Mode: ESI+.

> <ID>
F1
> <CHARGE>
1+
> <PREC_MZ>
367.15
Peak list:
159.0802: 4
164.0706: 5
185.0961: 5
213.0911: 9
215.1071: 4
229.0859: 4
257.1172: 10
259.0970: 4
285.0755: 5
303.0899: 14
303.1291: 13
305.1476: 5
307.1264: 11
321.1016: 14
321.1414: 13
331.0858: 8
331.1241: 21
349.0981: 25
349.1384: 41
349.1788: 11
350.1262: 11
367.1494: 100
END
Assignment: No annotation. Retention time: 2.4 min.

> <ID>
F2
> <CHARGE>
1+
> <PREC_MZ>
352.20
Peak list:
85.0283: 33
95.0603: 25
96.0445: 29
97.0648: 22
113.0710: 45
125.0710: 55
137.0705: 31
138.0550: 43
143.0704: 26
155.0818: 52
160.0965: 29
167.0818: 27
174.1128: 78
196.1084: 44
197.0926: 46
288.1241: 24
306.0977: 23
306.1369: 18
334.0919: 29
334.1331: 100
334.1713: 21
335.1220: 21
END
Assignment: By mass alone: 174.1128 C8H16NO3+, 143.0704 C7H11O3+, 138.0550 C7H8NO2+, 113.0710 C5H9N2O+, 96.0445 C5H6NO+, 95.0603 C5H7N2+, 85.0283 C4H5O2+. Retention time: 2.4 min.

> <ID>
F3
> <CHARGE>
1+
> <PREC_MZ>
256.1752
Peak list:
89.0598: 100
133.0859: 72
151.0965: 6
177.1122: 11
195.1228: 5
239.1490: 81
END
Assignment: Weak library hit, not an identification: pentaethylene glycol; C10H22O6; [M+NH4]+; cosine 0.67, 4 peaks. Retention time: 2.5 min.

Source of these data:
Source given for the study: environmental samples
Acquired on: Q Exactive
Extract: PPL solid phase extraction
Setting: coral reef
Material: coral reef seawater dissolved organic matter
Project: Coral Reef DOM - HRAMP
